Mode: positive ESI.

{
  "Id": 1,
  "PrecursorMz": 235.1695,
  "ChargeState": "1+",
  "msms": {"57.071": [21.5, "C4H9+ (piece *C(C)(C)C)"],"77.072": 2.4,"77.076": 2.4,"81.070": [3.9, "C6H9+ (C9H14O2 lost)"],"95.086": [4.3, "C7H11+ (C8H12O2 lost)"],"101.064": 2.1,"102.056": 2.2,"112.999": 2.1,"179.106": [22.8, "C11H15O2+ (piece *c1cc(C=O)cc(C(C)(C)C)c1O)"],"209.964": 2.2,"217.195": 5.3,"235.169": [100.0, "C15H23O2+ precursor"]}
}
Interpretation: Likely 3,5-Ditert-butyl-4-hydroxybenzaldehyde, CC(C)(C)c1cc(C=O)cc(C(C)(C)C)c1O (C15H22O2, [M+H]+). Retention time: 318 s.
Possible structures for C15H22O2 [M+H]+ (probability): 84% 3,5-Ditert-butyl-4-hydroxybenzaldehyde, CC(C)(C)c1cc(C=O)cc(C(C)(C)C)c1O | 6% 3,5-Di-tert-butylsalicylaldehyde, CC(C)(C)c1cc(C=O)c(O)c(C(C)(C)C)c1 | 10% something else

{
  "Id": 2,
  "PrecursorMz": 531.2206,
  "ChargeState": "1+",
  "msms": {"53.913": 5.5,"309.183": [35.5, "C19H26NaO2+"],"355.189": [72.7, "C20H28NaO4+ (C6H8O6 lost)"],"430.307": 8.2,"451.893": 8.9,"531.220": [100.0, "C26H36NaO10+ precursor"]}
}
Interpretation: Ion C26H36NaO10+, likely [M+Na]+ of C26H36O10; structure open. Retention time: 265 s.

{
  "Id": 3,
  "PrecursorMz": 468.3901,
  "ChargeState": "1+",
  "msms": {"77.085": 6.8,"80.949": 6.9,"81.953": 6.7,"89.060": 100.0,"112.954": 6.8,"133.086": 51.2,"177.112": 17.9,"272.923": 7.5,"283.174": [42.8, "C12H27O7+ (C12H27N lost)"],"308.321": 10.5,"308.353": 7.0}
}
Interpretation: Ion C24H54NO7+, likely [M+NH4]+ of C24H50O7; structure open. Likely class: Organooxygen compounds. Retention time: 349 s.
Possible structures for C24H50O7 [M+NH4]+ (probability): 15% Hexaethylene glycol monododecyl ether, CCCCCCCCCCCCOCCOCCOCCOCCOCCOCCO | 5% CCCCCCCCCCC(C)OCCOCCOCCOCCOCCOCCO (in silico) | 4% CCCCCCCC(CCCC)OCCOCCOCCOCCOCCOCCO | 76% something else

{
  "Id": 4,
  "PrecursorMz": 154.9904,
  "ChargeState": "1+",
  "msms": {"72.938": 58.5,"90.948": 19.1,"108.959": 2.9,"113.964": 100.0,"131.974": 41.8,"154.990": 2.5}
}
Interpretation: Likely inorganic or metal-containing ion. Retention time: 332 s.

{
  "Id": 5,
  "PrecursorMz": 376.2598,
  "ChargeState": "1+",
  "msms": {"57.071": [10.7, "C4H9+ (piece *C(C)(C)C)"],"209.129": [7.1, "C11H17N2O2+ (C10H17NO lost)"],"218.129": [2.0, "C12H16N3O+ (C9H18O2 lost)"],"219.111": 1.4,"275.175": [2.9, "C16H23N2O2+ (piece *c1cc(NC(=O)C(C)(C)C)cc(NC(=O)C(C)(C)C)c1)"],"292.202": [4.6, "C16H26N3O2+ (piece *Nc1cc(NC(=O)C(C)(C)C)cc(NC(=O)C(C)(C)C)c1)"],"293.186": [7.1, "C16H25N2O3+ (C5H9N lost)"],"302.186": [15.3, "C17H24N3O2+ (C4H10O lost)"],"358.249": [1.1, "C21H32N3O2+ (H2O lost)"],"376.259": [100.0, "C21H34N3O3+ precursor"]}
}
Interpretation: Likely CC(C)(C)C(=O)Nc1cc(NC(=O)C(C)(C)C)cc(NC(=O)C(C)(C)C)c1 (C21H33N3O3, [M+H]+). Retention time: 274 s.
Possible structures for C21H33N3O3 [M+H]+ (probability): 76% CC(C)(C)C(=O)Nc1cc(NC(=O)C(C)(C)C)cc(NC(=O)C(C)(C)C)c1 | 24% something else

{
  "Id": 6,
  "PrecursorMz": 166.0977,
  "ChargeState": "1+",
  "msms": {"83.061": 1.4,"83.930": 1.7,"84.045": [4.3, "C4H6NO+ (C4H6N2 lost)"],"84.960": 1.3,"101.941": 1.0,"102.956": 1.1,"115.964": 20.5,"116.972": 6.5,"119.951": 1.6,"120.081": 1.0,"124.087": [100.0, "C6H10N3+ (C2H2O lost)"],"125.071": [6.4, "C6H9N2O+ (C2H3N lost)"],"125.082": 1.9,"133.975": 6.3,"142.967": 31.2,"148.086": 1.3,"149.071": 1.6,"166.097": [35.7, "C8H12N3O+ precursor"]}
}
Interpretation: Ion C8H12N3O+, likely [M+H]+ of C8H11N3O; structure open. Retention time: 277 s.
Possible structures for C8H11N3O [M+H]+ (probability): 8% N-(2,5-dimethylpyrimidin-4-yl)acetamide, CC(=O)Nc1nc(C)ncc1C (in silico) | 4% N-(4,6-dimethylpyrimidin-2-yl)acetamide, CC(=O)Nc1nc(C)cc(C)n1 | 88% something else

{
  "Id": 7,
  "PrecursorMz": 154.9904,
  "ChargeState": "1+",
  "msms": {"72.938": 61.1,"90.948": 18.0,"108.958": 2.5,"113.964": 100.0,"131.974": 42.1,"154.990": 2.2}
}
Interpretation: Likely inorganic or metal-containing ion. Retention time: 301 s.

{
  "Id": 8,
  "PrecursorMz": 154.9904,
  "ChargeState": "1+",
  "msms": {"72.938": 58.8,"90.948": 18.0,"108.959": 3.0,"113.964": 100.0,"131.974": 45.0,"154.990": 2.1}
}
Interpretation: Likely inorganic or metal-containing ion. Retention time: 270 s.

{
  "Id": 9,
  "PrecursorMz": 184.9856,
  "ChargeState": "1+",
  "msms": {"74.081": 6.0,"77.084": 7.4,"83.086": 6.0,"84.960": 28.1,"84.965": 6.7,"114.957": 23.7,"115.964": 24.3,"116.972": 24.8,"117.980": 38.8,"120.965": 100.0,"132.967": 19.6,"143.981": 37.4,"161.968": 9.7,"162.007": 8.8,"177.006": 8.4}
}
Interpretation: Likely inorganic or metal-containing ion. Retention time: 329 s.

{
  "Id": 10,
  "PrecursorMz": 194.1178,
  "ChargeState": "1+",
  "msms": {"51.965": 1.2,"56.924": 1.1,"58.066": [14.7, "C3H8N+ (C8H8O2 lost)"],"61.040": 1.2,"67.954": 1.3,"90.052": 1.4,"107.049": [2.4, "C7H7O+ (C4H9NO lost)"],"111.968": 3.0,"112.967": 1.9,"115.880": 1.4,"129.979": 2.8,"135.044": [50.7, "C8H7O2+ (C3H9N lost)"],"138.020": 1.9,"194.117": [100.0, "C11H16NO2+ precursor"]}
}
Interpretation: Ion C11H16NO2+, likely [M+H]+ of C11H15NO2; structure open. This scan alone may not settle the call. Retention time: 318 s.
Possible structures for C11H15NO2 [M+H]+ (probability): 21% 1,3-Benzodioxolylbutanamine, CCC(N)Cc1ccc2c(c1)OCO2 | 4% 3-[[ethyl(methyl)amino]methyl]benzoic acid, CCN(C)Cc1cccc(C(=O)O)c1 | 3% CNC(C)Cc1cccc(C(=O)O)c1 (in silico) | 72% something else

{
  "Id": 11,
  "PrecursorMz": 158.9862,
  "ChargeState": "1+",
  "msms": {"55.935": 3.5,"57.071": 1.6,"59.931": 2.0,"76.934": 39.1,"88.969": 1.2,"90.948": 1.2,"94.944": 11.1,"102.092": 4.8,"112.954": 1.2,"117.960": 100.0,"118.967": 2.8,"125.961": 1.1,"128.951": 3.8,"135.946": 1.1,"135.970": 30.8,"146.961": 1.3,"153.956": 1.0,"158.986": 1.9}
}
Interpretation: Likely inorganic or metal-containing ion. Retention time: 329 s.

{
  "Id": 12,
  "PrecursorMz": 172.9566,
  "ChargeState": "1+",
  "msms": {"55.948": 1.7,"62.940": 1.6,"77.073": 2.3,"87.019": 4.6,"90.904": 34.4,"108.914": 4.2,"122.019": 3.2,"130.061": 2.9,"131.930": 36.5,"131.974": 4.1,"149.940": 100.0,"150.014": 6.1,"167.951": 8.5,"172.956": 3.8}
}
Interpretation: Likely inorganic or metal-containing ion. Retention time: 278 s.

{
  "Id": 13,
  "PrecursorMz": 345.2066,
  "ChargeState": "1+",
  "msms": {"53.999": 4.7,"91.919": 6.5,"112.100": 13.6,"119.086": [18.0, "C9H11+"],"123.045": [10.3, "C7H7O2+"],"141.939": 5.7,"161.097": [7.7, "C11H13O+ (C10H16O3 lost)"],"187.076": [9.9, "C12H11O2+ (C9H18O2 lost)"],"193.122": [29.6, "C12H17O2+ (C9H12O2 lost)"],"229.124": 8.8,"243.137": [6.4, "C16H19O2+ (C5H10O2 lost)"],"299.200": [64.0, "C20H27O2+ (CH2O2 lost)"],"327.195": [100.0, "C21H27O3+ (H2O lost)"],"345.205": [74.1, "C21H29O4+ precursor"]}
}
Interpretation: Tentatively 11-Nor-9-carboxy-.DELTA.9-THC, CCCCCc1cc(O)c2c(c1)OC(C)(C)C1CCC(C(=O)O)=CC21 (C21H28O4, [M+H]+). Likely class: Benzopyrans. Retention time: 281 s.
Possible structures for C21H28O4 [M+H]+ (probability): 62% 11-Nor-9-carboxy-.DELTA.9-THC, CCCCCc1cc(O)c2c(c1)OC(C)(C)C1CCC(C(=O)O)=CC21 | 8% C=C(C)C1CCC(C(=O)O)=CC1c1c(O)cc(CCCCC)cc1O | 30% something else

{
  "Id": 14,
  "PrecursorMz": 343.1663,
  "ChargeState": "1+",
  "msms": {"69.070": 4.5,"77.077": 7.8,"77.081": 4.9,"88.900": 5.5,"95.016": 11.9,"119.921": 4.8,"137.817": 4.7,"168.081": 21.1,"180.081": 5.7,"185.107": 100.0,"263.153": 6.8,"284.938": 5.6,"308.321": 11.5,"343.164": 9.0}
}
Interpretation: Formula candidates: C19H23N2O4+ (45% of fragment height). Retention time: 263 s.

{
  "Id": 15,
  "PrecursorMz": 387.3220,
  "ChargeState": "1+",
  "msms": {"70.066": [28.6, "C4H8N+"],"102.888": 2.4,"111.930": 2.4,"115.087": [100.0, "C5H11N2O+"],"116.071": [8.5, "C5H10NO2+"],"204.815": 2.4,"212.146": 2.6,"333.288": 4.7,"351.300": [10.8, "C21H39N2O2+ (2 H2O lost)"],"354.713": 2.5,"360.894": 3.5,"369.311": [9.0, "C21H41N2O3+ (H2O lost)"],"387.320": [4.2, "C21H43N2O4+ precursor"]}
}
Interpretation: [M+H]+ of C21H42N2O4; a weak lead is 3-hydroxyhexadecanoyl ornithine, CCCCCCCCCCCCCC(O)CC(=O)NC(CCCN)C(=O)O or something close to it. Likely class: Carboxylic acids and derivatives. Retention time: 274 s.
Possible structures for C21H42N2O4 [M+H]+ (probability): 56% 3-hydroxyhexadecanoyl ornithine, CCCCCCCCCCCCCC(O)CC(=O)NC(CCCN)C(=O)O | 44% something else

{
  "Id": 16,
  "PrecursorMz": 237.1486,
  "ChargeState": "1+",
  "msms": {"123.081": [6.0, "C8H11O+ (C6H10O2 lost)"],"135.081": [14.2, "C9H11O+ (C5H10O2 lost)"],"137.096": [4.0, "C9H13O+ (C5H8O2 lost)"],"173.132": [4.0, "C13H17+ (CH2O2 + H2O lost)"],"181.086": [24.0, "C10H13O3+ (C4H8 lost)"],"195.138": [36.8, "C12H19O2+ (C2H2O lost)"],"209.154": [8.0, "C13H21O2+ (CO lost)"],"219.137": [6.5, "C14H19O2+ (H2O lost)"],"237.148": [100.0, "C14H21O3+ precursor"]}
}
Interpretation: Ion formula C14H21O3+; adduct and structure open. This scan alone may not settle the call. Retention time: 243 s.

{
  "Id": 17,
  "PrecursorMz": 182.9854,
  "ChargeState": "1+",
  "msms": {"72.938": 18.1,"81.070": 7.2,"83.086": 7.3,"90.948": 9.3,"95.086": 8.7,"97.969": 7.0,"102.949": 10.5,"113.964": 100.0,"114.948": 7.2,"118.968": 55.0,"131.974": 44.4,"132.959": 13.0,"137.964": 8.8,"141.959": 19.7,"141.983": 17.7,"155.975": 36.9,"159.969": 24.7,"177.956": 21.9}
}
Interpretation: Likely inorganic or metal-containing ion. Retention time: 263 s.

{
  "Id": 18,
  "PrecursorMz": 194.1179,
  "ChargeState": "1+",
  "msms": {"58.066": [18.9, "C3H8N+ (C8H8O2 lost)"],"74.041": 1.4,"75.919": 1.3,"107.049": [3.5, "C7H7O+ (C4H9NO lost)"],"111.969": 4.4,"129.979": 2.6,"135.044": [52.6, "C8H7O2+ (C3H9N lost)"],"170.943": 1.9,"174.013": 1.3,"194.117": [100.0, "C11H16NO2+ precursor"]}
}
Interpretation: Tentatively (4-carboxyphenyl)methyl-trimethylazanium, C[N+](C)(C)Cc1ccc(C(=O)O)cc1 (C11H16NO2, [M]+). Retention time: 257 s.
Possible structures for C11H16NO2 [M]+ (probability): 58% (4-carboxyphenyl)methyl-trimethylazanium, C[N+](C)(C)Cc1ccc(C(=O)O)cc1 | 6% (3-carboxyphenyl)methyl-trimethylazanium, C[N+](C)(C)Cc1cccc(C(=O)O)c1 | 36% something else

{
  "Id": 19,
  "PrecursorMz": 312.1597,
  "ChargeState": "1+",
  "msms": {"69.070": [15.9, "C5H9+"],"77.074": 9.6,"86.097": [8.3, "C5H12N+ (piece *N1CCCCC1)"],"112.076": [47.2, "C6H10NO+ (piece *C(=O)N1CCCCC1)"],"127.112": [7.2, "C8H15O+ (C11H7NO2 lost)"],"141.070": [18.3, "C11H9+ (C8H13NO3 lost)"],"161.059": 7.8,"164.107": [9.2, "C10H14NO+ (piece *C=CC=CC(=O)N1CCCCC1)"],"169.065": [45.8, "C12H9O+ (C7H13NO2 lost)"],"197.060": [18.5, "C13H9O2+ (C6H13NO lost)"],"199.075": [11.5, "C13H11O2+ (piece *C=CC=CC=Cc1ccc2c(c1)OCO2)"],"222.070": 5.5,"227.070": [100.0, "C14H11O3+ (piece *C(=O)C=CC=CC=Cc1ccc2c(c1)OCO2)"],"308.288": 11.8,"312.160": [18.8, "C19H22NO3+ precursor"]}
}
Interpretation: Likely Piperettine, O=C(C=CC=CC=Cc1ccc2c(c1)OCO2)N1CCCCC1 (C19H21NO3, [M+H]+). Likely class: Benzodioxoles. Retention time: 298 s.
Possible structures for C19H21NO3 [M+H]+ (probability): 70% Piperettine, O=C(C=CC=CC=Cc1ccc2c(c1)OCO2)N1CCCCC1 | 30% something else

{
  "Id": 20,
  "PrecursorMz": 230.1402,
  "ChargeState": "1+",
  "msms": {"77.071": 4.7,"84.960": 7.9,"124.087": [7.0, "C6H10N3+ (C6H6N2 lost)"],"148.086": [18.3, "C8H10N3+ (C4H6N2 lost)"],"189.113": [7.2, "C10H13N4+ (C2H3N lost)"],"225.195": 3.6,"230.140": [100.0, "C12H16N5+ precursor"]}
}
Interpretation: Ion formula probably C12H16N5+. The call may need more than this one scan. Retention time: 296 s.

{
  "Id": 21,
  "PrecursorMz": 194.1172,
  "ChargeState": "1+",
  "msms": {"58.066": [15.6, "C3H8N+ (C8H8O2 lost)"],"58.913": 1.2,"77.081": 1.8,"107.050": [2.6, "C7H7O+ (C4H9NO lost)"],"111.968": 2.7,"129.979": 2.1,"135.044": [47.4, "C8H7O2+ (C3H9N lost)"],"148.978": 1.5,"152.936": 1.7,"194.117": [100.0, "C11H16NO2+ precursor"]}
}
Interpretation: Tentatively (4-carboxyphenyl)methyl-trimethylazanium, C[N+](C)(C)Cc1ccc(C(=O)O)cc1 (C11H16NO2, [M]+). Retention time: 348 s.
Possible structures for C11H16NO2 [M]+ (probability): 58% (4-carboxyphenyl)methyl-trimethylazanium, C[N+](C)(C)Cc1ccc(C(=O)O)cc1 | 6% (3-carboxyphenyl)methyl-trimethylazanium, C[N+](C)(C)Cc1cccc(C(=O)O)c1 | 36% something else

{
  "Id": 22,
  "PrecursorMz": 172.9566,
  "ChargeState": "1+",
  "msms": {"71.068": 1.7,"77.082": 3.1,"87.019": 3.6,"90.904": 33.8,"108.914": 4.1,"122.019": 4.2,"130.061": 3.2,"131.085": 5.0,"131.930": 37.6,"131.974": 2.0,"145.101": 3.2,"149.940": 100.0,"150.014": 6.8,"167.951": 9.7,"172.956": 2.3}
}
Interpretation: Likely inorganic or metal-containing ion. Retention time: 252 s.

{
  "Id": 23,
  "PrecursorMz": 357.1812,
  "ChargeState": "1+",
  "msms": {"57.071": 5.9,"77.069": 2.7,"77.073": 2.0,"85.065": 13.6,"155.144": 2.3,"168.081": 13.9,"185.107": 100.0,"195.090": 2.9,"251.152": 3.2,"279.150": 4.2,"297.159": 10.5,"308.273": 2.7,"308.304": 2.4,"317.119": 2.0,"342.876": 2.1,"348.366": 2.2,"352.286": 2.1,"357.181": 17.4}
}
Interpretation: Neutral losses: C2H4O2 to 297.159. Formula candidates: C20H25N2O4+ (59% of fragment height). If right, neutral C20H24N2O4, [M+H]+. Under C20H25N2O4+: fragments: 297.159 C18H21N2O2+, 279.150 C18H19N2O+, 185.107 C12H13N2+, 168.081 C12H10N+, 85.065 C5H9O+, 57.071 C4H9+. Retention time: 296 s.

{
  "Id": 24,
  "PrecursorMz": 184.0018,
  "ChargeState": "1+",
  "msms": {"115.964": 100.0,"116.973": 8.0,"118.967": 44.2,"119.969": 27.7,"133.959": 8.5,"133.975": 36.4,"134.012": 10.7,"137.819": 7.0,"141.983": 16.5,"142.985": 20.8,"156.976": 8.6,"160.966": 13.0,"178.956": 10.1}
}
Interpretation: Likely inorganic or metal-containing ion. Retention time: 338 s.

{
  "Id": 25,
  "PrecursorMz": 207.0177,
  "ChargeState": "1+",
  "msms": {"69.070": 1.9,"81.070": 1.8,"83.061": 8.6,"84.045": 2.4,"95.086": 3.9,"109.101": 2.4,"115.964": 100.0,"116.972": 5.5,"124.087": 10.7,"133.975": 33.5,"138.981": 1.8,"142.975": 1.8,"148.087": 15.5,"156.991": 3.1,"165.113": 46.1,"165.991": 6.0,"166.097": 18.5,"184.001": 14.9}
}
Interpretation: Small ions: 83.061 C4H7N2+. Retention time: 314 s.

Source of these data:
Source: Homo sapiens
MS platform: Q Exactive
Run details: treatment: anti-inflammatory diet; material: blood plasma; extract: methanol-water (1:1); method: C18 reverse phase, ESI positive, Q Exactive; time: visit T3; clinical group: rheumatoid arthritis
Project: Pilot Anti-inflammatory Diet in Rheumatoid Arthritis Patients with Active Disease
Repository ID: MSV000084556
